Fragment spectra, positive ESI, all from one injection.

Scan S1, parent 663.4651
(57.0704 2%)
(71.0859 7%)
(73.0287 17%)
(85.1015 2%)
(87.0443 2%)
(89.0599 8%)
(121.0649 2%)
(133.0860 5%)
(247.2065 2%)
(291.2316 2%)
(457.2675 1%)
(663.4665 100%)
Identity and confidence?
Tentatively C13-Alcohol-10-ethoxylate, CCCCCCCCCCCCCOCCOCCOCCOCCOCCOCCOCCOCCOCCOCCO or a related isomer (C33H68O11, [M+Na]+). Class: Organooxygen compounds. Another ion of the same compound would help confirm this. Observed at 7.4 min.
Peaks:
- m/z 663.4665 C33H68NaO11+ precursor
- m/z 291.2316 C19H31O2+
- m/z 247.2065 C17H27O+
- m/z 133.0860 C6H13O3+
- m/z 121.0649 C8H9O+
- m/z 89.0599 C4H9O2+
- m/z 87.0443 C4H7O2+
- m/z 85.1015 C6H13+
- m/z 73.0287 C3H5O2+
- m/z 71.0859 C5H11+
- m/z 57.0704 C4H9+

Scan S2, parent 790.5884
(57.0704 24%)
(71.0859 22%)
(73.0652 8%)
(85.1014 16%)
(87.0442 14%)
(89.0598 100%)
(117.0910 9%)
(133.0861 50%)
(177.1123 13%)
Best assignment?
C39H84NO14+; most likely C39H80O14 as [M+NH4]+. No structure assigned. Class: Organooxygen compounds. Observed at 7.4 min.
Possible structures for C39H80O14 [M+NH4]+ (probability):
- CCCCCCCCCCCCCOCCOCCOCCOCCOCCOCCOCCOCCOCCOCCOCCOCCOCCO: 0.26
- CC(C)CCCCCCCCCCOCCOCCOCCOCCOCCOCCOCCOCCOCCOCCOCCOCCOCCO: 0.05
- something else: 0.69
Peaks:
- m/z 177.1123 C8H17O4+
- m/z 133.0861 C6H13O3+
- m/z 117.0910 C6H13O2+
- m/z 89.0598 C4H9O2+
- m/z 87.0442 C4H7O2+
- m/z 85.1014 C6H13+
- m/z 73.0652 C4H9O+
- m/z 71.0859 C5H11+
- m/z 57.0704 C4H9+

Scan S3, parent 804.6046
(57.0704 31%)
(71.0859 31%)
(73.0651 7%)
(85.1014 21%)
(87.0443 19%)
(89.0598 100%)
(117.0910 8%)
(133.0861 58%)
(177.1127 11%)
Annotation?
Tentatively CCCCCCCCCCCCCCOCCOCCOCCOCCOCCOCCOCCOCCOCCOCCOCCOCCOCCO or a related isomer (C40H82O14, [M+NH4]+). Class: Organooxygen compounds. Observed at 7.4 min.
Possible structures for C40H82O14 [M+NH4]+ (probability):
- CCCCCCCCCCCCCCOCCOCCOCCOCCOCCOCCOCCOCCOCCOCCOCCOCCOCCO: 0.52
- something else: 0.48
Peaks:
- m/z 177.1127 C8H17O4+
- m/z 133.0861 C6H13O3+
- m/z 117.0910 C6H13O2+
- m/z 89.0598 C4H9O2+
- m/z 87.0443 C4H7O2+
- m/z 85.1014 C6H13+
- m/z 73.0651 C4H9O+
- m/z 71.0859 C5H11+
- m/z 57.0704 C4H9+

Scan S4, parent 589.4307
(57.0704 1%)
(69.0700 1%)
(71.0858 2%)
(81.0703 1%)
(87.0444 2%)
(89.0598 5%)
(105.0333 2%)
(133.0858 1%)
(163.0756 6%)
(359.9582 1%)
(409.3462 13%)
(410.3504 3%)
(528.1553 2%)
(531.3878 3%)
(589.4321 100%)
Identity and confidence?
C30H62NaO9+; most likely C30H62O9 as [M+Na]+. No structure assigned. Another ion of the same compound would help confirm this. Observed at 7.4 min.
Peaks:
- m/z 589.4321 C30H62NaO9+ precursor
- m/z 163.0756 C10H11O2+
- m/z 133.0858 C6H13O3+
- m/z 105.0333 C7H5O+
- m/z 89.0598 C4H9O2+
- m/z 87.0444 C4H7O2+
- m/z 81.0703 C6H9+
- m/z 71.0858 C5H11+
- m/z 69.0700 C5H9+
- m/z 57.0704 C4H9+

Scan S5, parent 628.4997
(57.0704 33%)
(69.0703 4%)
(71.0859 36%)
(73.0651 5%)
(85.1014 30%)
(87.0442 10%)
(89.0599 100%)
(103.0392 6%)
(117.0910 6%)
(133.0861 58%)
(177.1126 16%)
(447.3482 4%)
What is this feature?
C32H70NO10+; most likely C32H66O10 as [M+NH4]+. No structure assigned. Class: Organooxygen compounds. Observed at 7.4 min.
Possible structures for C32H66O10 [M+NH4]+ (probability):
- CCCCCCCCCCCCCCOCCOCCOCCOCCOCCOCCOCCOCCOCCO: 0.30
- something else: 0.70
Peaks:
- m/z 177.1126 C8H17O4+
- m/z 133.0861 C6H13O3+
- m/z 117.0910 C6H13O2+
- m/z 103.0392 C4H7O3+
- m/z 89.0599 C4H9O2+
- m/z 87.0442 C4H7O2+
- m/z 85.1014 C6H13+
- m/z 73.0651 C4H9O+
- m/z 71.0859 C5H11+
- m/z 69.0703 C5H9+
- m/z 57.0704 C4H9+

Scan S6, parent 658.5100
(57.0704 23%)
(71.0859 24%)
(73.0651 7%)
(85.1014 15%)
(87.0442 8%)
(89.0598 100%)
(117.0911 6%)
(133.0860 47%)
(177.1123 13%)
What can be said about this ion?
Tentatively C13-Alcohol-10-ethoxylate, CCCCCCCCCCCCCOCCOCCOCCOCCOCCOCCOCCOCCOCCOCCO or a related isomer (C33H68O11, [M+NH4]+). Class: Organooxygen compounds. Observed at 7.4 min.
Possible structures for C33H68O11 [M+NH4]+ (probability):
- C13-Alcohol-10-ethoxylate, CCCCCCCCCCCCCOCCOCCOCCOCCOCCOCCOCCOCCOCCOCCO: 0.38
- CC(C)CCCCCCCCCCOCCOCCOCCOCCOCCOCCOCCOCCOCCOCCO: 0.04
- something else: 0.58
Peaks:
- m/z 177.1123 C8H17O4+
- m/z 133.0860 C6H13O3+
- m/z 117.0911 C6H13O2+
- m/z 89.0598 C4H9O2+
- m/z 87.0442 C4H7O2+
- m/z 85.1014 C6H13+
- m/z 73.0651 C4H9O+
- m/z 71.0859 C5H11+
- m/z 57.0704 C4H9+

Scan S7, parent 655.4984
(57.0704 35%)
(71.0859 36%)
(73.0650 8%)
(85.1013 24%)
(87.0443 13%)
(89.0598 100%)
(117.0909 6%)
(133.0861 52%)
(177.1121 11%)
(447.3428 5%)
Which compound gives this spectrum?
Tentatively CCCCCCCCCCCCCCOCCOCCOCCOCCOCCOCCOCCOCCOCCOCCO or a related isomer (C34H70O11, [M+H]+). Class: Organooxygen compounds. Observed at 7.4 min.
Possible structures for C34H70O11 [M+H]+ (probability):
- CCCCCCCCCCCCCCOCCOCCOCCOCCOCCOCCOCCOCCOCCOCCO: 0.68
- something else: 0.32
Peaks:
- m/z 177.1121 C8H17O4+
- m/z 133.0861 C6H13O3+
- m/z 117.0909 C6H13O2+
- m/z 89.0598 C4H9O2+
- m/z 87.0443 C4H7O2+
- m/z 85.1013 C6H13+
- m/z 73.0650 C4H9O+
- m/z 71.0859 C5H11+
- m/z 57.0704 C4H9+

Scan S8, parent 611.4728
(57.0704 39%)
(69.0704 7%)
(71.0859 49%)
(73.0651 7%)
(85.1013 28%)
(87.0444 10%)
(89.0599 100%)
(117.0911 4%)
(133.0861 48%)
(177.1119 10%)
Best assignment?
Tentatively CCCCCCCCCCCCCCOCCOCCOCCOCCOCCOCCOCCOCCOCCO or a related isomer (C32H66O10, [M+H]+). Observed at 7.4 min.
Possible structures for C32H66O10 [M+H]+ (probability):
- CCCCCCCCCCCCCCOCCOCCOCCOCCOCCOCCOCCOCCOCCO: 0.56
- something else: 0.44
Peaks:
- m/z 177.1119 C8H17O4+
- m/z 133.0861 C6H13O3+
- m/z 117.0911 C6H13O2+
- m/z 89.0599 C4H9O2+
- m/z 87.0444 C4H7O2+
- m/z 85.1013 C6H13+
- m/z 73.0651 C4H9O+
- m/z 71.0859 C5H11+
- m/z 69.0704 C5H9+
- m/z 57.0704 C4H9+

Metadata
Instrument: Q Exactive
Run type: blank
Method: C18 RP-UHPLC Q Exactive positive
Dataset: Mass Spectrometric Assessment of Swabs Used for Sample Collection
